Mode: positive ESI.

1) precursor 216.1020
strong (>30%): 199.1482 189.1637 173.1326 171.1164 171.0992 161.0961 [C11H13O+ (loss of C2HNO)] 159.1169 157.1012 [C12H13+ (loss of CHNO2)] 147.1167 143.0855 [C11H11+ (loss of C2H3NO2)] 133.1013 [C10H13+ (loss of C3HNO2)] 131.0856 [C10H11+ (loss of C3H3NO2)] 119.0857 [C9H11+ (loss of C4H3NO2)] 107.0859 [C8H11+ (loss of C5H3NO2)] 105.0703 [C8H9+ (loss of C5H5NO2)] 95.0860 [C7H11+ (loss of C6H3NO2)] 91.0547 [C7H7+ (loss of C6H7NO2)] 81.0705 [C6H9+ (loss of C7H5NO2)]
Interpretation: Best ion formula, uncertain: C13H14NO2+. May be an in-source fragment. (p = 0.86). Eluted at 619 s.

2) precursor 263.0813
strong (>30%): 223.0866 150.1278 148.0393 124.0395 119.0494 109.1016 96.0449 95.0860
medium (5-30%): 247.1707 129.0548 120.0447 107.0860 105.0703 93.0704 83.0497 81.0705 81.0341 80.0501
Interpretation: Formula candidates: C16H11N2O2+ 0.54. If C16H11N2O2+: fragment formulas: 148.0393 C8H6NO2+, 124.0395 C6H6NO2+, 120.0447 C7H6NO+, 119.0494 C8H7O+, 81.0341 C5H5O+. Eluted at 621 s.

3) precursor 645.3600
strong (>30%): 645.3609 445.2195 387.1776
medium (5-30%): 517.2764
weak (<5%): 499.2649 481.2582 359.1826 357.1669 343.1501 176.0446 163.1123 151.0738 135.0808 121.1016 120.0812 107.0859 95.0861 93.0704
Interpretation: By mass alone: 107.0859 C8H11+. Formula candidates: C31H53N2O12+ 0.14. Eluted at 621 s.

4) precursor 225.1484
strong (>30%): 207.0804 119.0493 [C8H7O+ (loss of C5H14O2)] 109.1015 [C8H13+ (loss of C5H8O3)] 109.0651 [C7H9O+ (loss of C6H12O2)] 95.0860 [C7H11+ (loss of C6H10O3)] 81.0704 [C6H9+ (loss of C7H12O3)]
medium (5-30%): 179.0854 161.1324 [C12H17+ (loss of CH2O2 + H2O)] 147.0440 133.1012 [C10H13+ (loss of C3H8O3)] 123.0806 [C8H11O+ (loss of C5H10O2)] 121.1013 [C9H13+ (loss of C4H8O3)] 119.0857 [C9H11+ (loss of C4H10O3)] 105.0702 [C8H9+ (loss of C5H12O3)] 103.0546 [C8H7+ (loss of C5H14O3)] 93.0703 [C7H9+ (loss of C6H12O3)] 91.0547 [C7H7+ (loss of C6H14O3)] 85.0653 [C5H9O+ (loss of C8H12O2)]
Interpretation: C13H21O3+; most likely C13H20O3 as [M+H]+. No structure assigned. (p = 0.74). Eluted at 622 s.

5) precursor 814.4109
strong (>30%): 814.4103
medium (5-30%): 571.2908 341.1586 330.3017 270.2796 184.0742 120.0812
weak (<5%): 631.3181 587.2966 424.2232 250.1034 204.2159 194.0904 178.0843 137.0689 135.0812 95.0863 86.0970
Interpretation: By mass alone: 135.0812 C9H11O+, 120.0812 C8H10N+, 95.0863 C7H11+, 86.0970 C5H12N+. Eluted at 623 s.

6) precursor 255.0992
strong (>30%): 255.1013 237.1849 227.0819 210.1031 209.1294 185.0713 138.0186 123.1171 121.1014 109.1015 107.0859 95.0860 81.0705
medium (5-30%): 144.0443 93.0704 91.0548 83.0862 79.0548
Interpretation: By mass alone: 121.1014 C9H13+, 109.1015 C8H13+, 107.0859 C8H11+, 95.0860 C7H11+, 93.0704 C7H9+, 91.0548 C7H7+, 83.0862 C6H11+, 81.0705 C6H9+, 79.0548 C6H7+. Eluted at 624 s.

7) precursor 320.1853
strong (>30%): 190.0951 189.0909 [C12H13O2+ (loss of C6H13NO2)] 120.0810 [C8H10N+] 105.0702 [C8H9+] 86.0970 [C5H12N+]
medium (5-30%): 166.0863 [C9H12NO2+ (loss of C9H14O2)] 155.1067 [C9H15O2+ (loss of C9H11NO2)] 134.1046 133.1013 [C10H13+ (loss of C8H13NO4)] 128.1071 [C7H14NO+ (loss of C11H12O3)] 127.1119 [C8H15O+ (loss of C10H11NO3)] 109.1014 [C8H13+] 107.0858 [C8H11+] 106.0735 95.0860 [C7H11+] 93.0704 [C7H9+] 91.0546 [C7H7+] 81.0705 [C6H9+]
Interpretation: C18H26NO4+; most likely C18H25NO4 as [M+H]+. No structure assigned. Likely class: Carboxylic acids and derivatives. (p = 0.97). Eluted at 628 s.

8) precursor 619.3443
strong (>30%): 619.3438 [C32H52NaO10+ precursor] 419.2032
medium (5-30%): 473.2524 [C25H38NaO7+ (loss of C7H14O3)] 361.1622 [C18H26NaO6+] 287.1258 [C15H20NaO4+]
weak (<5%): 519.2539 491.2613 [C25H40NaO8+ (loss of C7H12O2)] 475.2287 375.2125 361.2039 223.1305 [C11H20NaO3+] 191.1070 163.1121 151.0738 [C7H12NaO2+] 135.0803 [C9H11O+] 107.0863 [C8H11+] 105.0706 [C8H9+] 86.0967
Interpretation: C32H52NaO10+; most likely C32H52O10 as [M+Na]+. No structure assigned. (p = 0.88). Eluted at 629 s.

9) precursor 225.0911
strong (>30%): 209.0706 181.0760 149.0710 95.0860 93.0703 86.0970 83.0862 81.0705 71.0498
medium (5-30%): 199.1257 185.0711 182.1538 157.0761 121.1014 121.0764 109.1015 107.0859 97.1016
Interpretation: By mass alone: 157.0761 C10H9N2+, 121.0764 C7H9N2+, 97.1016 C7H13+, 95.0860 C7H11+, 93.0703 C7H9+, 86.0970 C5H12N+, 83.0862 C6H11+, 81.0705 C6H9+, 71.0498 C4H7O+. Eluted at 630 s.

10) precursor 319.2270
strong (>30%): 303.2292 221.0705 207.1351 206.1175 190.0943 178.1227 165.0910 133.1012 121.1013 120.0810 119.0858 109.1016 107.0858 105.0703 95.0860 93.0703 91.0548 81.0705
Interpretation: By mass alone: 133.1012 C10H13+, 121.1013 C9H13+, 119.0858 C9H11+, 109.1016 C8H13+, 107.0858 C8H11+, 105.0703 C8H9+, 95.0860 C7H11+, 93.0703 C7H9+, 91.0548 C7H7+, 81.0705 C6H9+. Eluted at 631 s.

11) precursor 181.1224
strong (>30%): 181.1223 [C11H17O2+ precursor] 163.1116 [C11H15O+ (loss of H2O)] 135.1169 [C10H15+ (loss of CH2O2)] 121.1014 [C9H13+ (loss of C2H4O2)] 116.9722 107.0859 [C8H11+ (loss of C3H6O2)] 93.0704 [C7H9+ (loss of C4H8O2)] 81.0705 [C6H9+ (loss of C5H8O2)]
medium (5-30%): 163.1482 148.9619 145.1012 [C11H13+ (loss of 2 H2O)] 139.9879 135.0807 [C9H11O+ (loss of C2H6O)] 123.0807 [C8H11O+ (loss of C3H6O)] 121.0650 [C8H9O+ (loss of C3H8O)] 111.0444 [C6H7O2+ (loss of C5H10)] 95.0860 [C7H11+ (loss of C4H6O2)] 79.0549 [C6H7+ (loss of C5H10O2)]
Interpretation: C11H17O2+; most likely C11H16O2 as [M+H]+. No structure assigned. (p = 0.75). Eluted at 631 s.
Possible structures for C11H16O2 [M+H]+ (probability): Dihydroactinidiolide, CC1(C)CCCC2(C)OC(=O)C=C12 0.19; other 0.81

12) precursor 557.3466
strong (>30%): 163.1117 [C11H15O+] 161.0962 [C11H13O+] 151.1117 [C10H15O+] 135.0805 [C9H11O+] 133.1012 [C10H13+] 123.0806 [C8H11O+] 121.1014 [C9H13+] 121.0651 [C8H9O+] 119.0857 [C9H11+] 109.1015 [C8H13+] 109.0651 [C7H9O+] 107.0860 [C8H11+] 105.0702 [C8H9+] 95.0860 [C7H11+] 93.0704 [C7H9+] 83.0497 [C5H7O+] 81.0704 [C6H9+]
medium (5-30%): 149.0960 [C10H13O+]
Interpretation: C33H49O7+; most likely C33H48O7 as [M+H]+. No structure assigned. (p = 0.80). Eluted at 632 s.
Possible structures for C33H48O7 [M+H]+ (probability): Kazusamycin, CCC(C=CC1OC(=O)C=CC1C)=CC(C)CC=CC(C)=CC(CO)C(=O)C(C)C(O)C(C)CC(C)=CC(=O)O 0.10; other 0.90

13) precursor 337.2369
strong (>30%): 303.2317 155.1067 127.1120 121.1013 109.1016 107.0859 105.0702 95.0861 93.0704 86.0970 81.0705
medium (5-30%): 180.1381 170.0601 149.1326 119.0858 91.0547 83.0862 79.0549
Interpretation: By mass alone: 155.1067 C9H15O2+, 149.1326 C11H17+, 127.1120 C8H15O+, 121.1013 C9H13+, 119.0858 C9H11+, 109.1016 C8H13+, 107.0859 C8H11+, 105.0702 C8H9+, 95.0861 C7H11+, 93.0704 C7H9+, 91.0547 C7H7+, 86.0970 C5H12N+, 83.0862 C6H11+, 81.0705 C6H9+, 79.0549 C6H7+. Eluted at 634 s.

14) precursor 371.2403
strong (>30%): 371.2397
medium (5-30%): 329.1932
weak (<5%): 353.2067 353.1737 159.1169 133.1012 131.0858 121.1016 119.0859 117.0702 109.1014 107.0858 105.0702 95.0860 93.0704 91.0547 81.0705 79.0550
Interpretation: Losses from the precursor: C3H6 to 329.1932. By mass alone: 131.0858 C10H11+, 121.1016 C9H13+, 119.0859 C9H11+, 117.0702 C9H9+, 109.1014 C8H13+, 107.0858 C8H11+, 105.0702 C8H9+, 95.0860 C7H11+, 93.0704 C7H9+, 91.0547 C7H7+, 81.0705 C6H9+. Eluted at 634 s.

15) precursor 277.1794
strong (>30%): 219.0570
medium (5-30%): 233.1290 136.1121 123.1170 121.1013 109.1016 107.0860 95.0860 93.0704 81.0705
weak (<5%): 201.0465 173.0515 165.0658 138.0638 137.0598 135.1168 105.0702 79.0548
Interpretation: By mass alone: 123.1170 C9H15+, 121.1013 C9H13+, 109.1016 C8H13+, 107.0860 C8H11+, 95.0860 C7H11+, 93.0704 C7H9+, 81.0705 C6H9+. Eluted at 638 s.

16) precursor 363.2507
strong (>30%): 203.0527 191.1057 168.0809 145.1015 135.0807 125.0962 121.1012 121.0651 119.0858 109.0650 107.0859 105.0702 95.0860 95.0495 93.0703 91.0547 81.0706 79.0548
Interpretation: By mass alone: 145.1015 C11H13+, 135.0807 C9H11O+, 125.0962 C8H13O+, 121.1012 C9H13+, 121.0651 C8H9O+, 119.0858 C9H11+, 109.0650 C7H9O+, 107.0859 C8H11+, 105.0702 C8H9+, 95.0860 C7H11+, 95.0495 C6H7O+, 93.0703 C7H9+, 91.0547 C7H7+, 81.0706 C6H9+, 79.0548 C6H7+. Eluted at 638 s.

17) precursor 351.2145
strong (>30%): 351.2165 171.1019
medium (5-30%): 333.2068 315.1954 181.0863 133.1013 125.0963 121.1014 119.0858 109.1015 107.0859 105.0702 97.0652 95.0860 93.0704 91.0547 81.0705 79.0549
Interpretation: By mass alone: 171.1019 C9H15O3+, 133.1013 C10H13+, 125.0963 C8H13O+, 121.1014 C9H13+, 119.0858 C9H11+, 109.1015 C8H13+, 107.0859 C8H11+, 105.0702 C8H9+, 97.0652 C6H9O+, 95.0860 C7H11+, 93.0704 C7H9+, 91.0547 C7H7+, 81.0705 C6H9+, 79.0549 C6H7+. Formula candidates: C18H32NaO5+ 0.42. Eluted at 639 s.

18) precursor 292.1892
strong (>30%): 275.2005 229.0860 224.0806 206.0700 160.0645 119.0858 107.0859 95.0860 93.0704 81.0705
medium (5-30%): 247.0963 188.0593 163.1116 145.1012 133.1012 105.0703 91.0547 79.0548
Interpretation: By mass alone: 163.1116 C11H15O+, 145.1012 C11H13+, 133.1012 C10H13+, 119.0858 C9H11+, 107.0859 C8H11+, 105.0703 C8H9+, 95.0860 C7H11+, 93.0704 C7H9+, 91.0547 C7H7+, 81.0705 C6H9+, 79.0548 C6H7+. Eluted at 639 s.

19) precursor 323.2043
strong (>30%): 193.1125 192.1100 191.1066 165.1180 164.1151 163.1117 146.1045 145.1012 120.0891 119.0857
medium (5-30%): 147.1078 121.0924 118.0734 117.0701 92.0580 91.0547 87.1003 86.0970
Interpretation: By mass alone: 163.1117 C11H15O+, 145.1012 C11H13+, 119.0857 C9H11+, 117.0701 C9H9+, 91.0547 C7H7+, 86.0970 C5H12N+. Eluted at 641 s.

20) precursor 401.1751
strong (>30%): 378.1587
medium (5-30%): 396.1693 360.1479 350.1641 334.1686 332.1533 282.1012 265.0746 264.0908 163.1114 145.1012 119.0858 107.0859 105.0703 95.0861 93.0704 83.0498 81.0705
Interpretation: By mass alone: 145.1012 C11H13+, 119.0858 C9H11+, 107.0859 C8H11+, 105.0703 C8H9+, 95.0861 C7H11+, 93.0704 C7H9+, 83.0498 C5H7O+, 81.0705 C6H9+. Eluted at 642 s.

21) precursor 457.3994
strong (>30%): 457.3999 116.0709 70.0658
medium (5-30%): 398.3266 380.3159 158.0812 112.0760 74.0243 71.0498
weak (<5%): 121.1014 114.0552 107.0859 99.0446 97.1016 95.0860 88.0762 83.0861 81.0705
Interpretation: Losses from the precursor: C3H9N to 398.3266. Formula candidates: C26H53N2O4+ 0.66. Top candidate: [M+H]+ of C26H52N2O4. If C26H53N2O4+: assigned ions: 398.3266 C23H44NO4+, 380.3159 C23H42NO3+, 158.0812 C7H12NO3+, 116.0709 C5H10NO2+, 114.0552 C5H8NO2+, 112.0760 C6H10NO+, 97.1016 C7H13+, 88.0762 C4H10NO+, 83.0861 C6H11+, 74.0243 C2H4NO2+, 71.0498 C4H7O+, 70.0658 C4H8N+. Eluted at 643 s.

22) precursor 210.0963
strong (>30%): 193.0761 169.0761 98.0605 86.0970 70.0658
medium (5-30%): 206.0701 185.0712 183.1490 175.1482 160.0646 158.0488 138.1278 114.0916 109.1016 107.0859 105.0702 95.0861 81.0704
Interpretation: By mass alone: 138.1278 C9H16N+, 109.1016 C8H13+, 107.0859 C8H11+, 105.0702 C8H9+, 98.0605 C5H8NO+, 95.0861 C7H11+, 86.0970 C5H12N+, 81.0704 C6H9+, 70.0658 C4H8N+. Eluted at 643 s.

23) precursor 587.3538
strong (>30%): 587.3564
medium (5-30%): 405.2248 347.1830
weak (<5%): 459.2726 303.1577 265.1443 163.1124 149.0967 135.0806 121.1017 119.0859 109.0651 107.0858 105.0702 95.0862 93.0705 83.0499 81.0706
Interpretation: By mass alone: 163.1124 C11H15O+, 149.0967 C10H13O+, 135.0806 C9H11O+, 121.1017 C9H13+, 119.0859 C9H11+, 109.0651 C7H9O+, 107.0858 C8H11+, 105.0702 C8H9+, 95.0862 C7H11+, 93.0705 C7H9+, 81.0706 C6H9+. Formula candidates: C29H51N2O10+ 0.45; C32H52NaO8+ 0.12. Eluted at 645 s.

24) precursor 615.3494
strong (>30%): 615.3498 [C33H52NaO9+ precursor] 415.2093 [C22H32NaO6+] 357.1675 [C19H26NaO5+]
medium (5-30%): 204.0759 [C10H13NaO3+•] 135.0805 [C9H11O+] 134.0269 107.0858 [C8H11+] 95.0859 [C7H11+]
weak (<5%): 469.2551 403.2456 [C22H36NaO5+] 327.1577 [C18H24NaO4+] 161.0961 [C11H13O+] 123.0808 119.0855 [C9H11+] 109.1016 [C8H13+] 105.0702 [C8H9+] 93.0703 81.0705 [C6H9+]
Interpretation: C33H52NaO9+; most likely C33H52O9 as [M+Na]+. No structure assigned. (p = 0.78). Eluted at 645 s.

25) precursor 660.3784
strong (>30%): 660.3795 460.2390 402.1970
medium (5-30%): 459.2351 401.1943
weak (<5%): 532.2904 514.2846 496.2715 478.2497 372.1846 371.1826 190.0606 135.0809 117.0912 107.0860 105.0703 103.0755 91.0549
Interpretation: By mass alone: 135.0809 C9H11O+, 117.0912 C6H13O2+, 107.0860 C8H11+, 105.0703 C8H9+, 103.0755 C5H11O2+, 91.0549 C7H7+. Eluted at 646 s.

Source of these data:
Mass spectrometer: Q Exactive
Preparation in this study: Agar plate cultures extracted with ethyl acetate, dried, redissolved in methanol; Vanquish UHPLC, C18 column, water/acetonitrile with formic acid gradient, Q Exactive Orbitrap, mixed polarity mode.
This injection: medium: modified maltose-yeast extract-malt extract agar; run type: medium control
Data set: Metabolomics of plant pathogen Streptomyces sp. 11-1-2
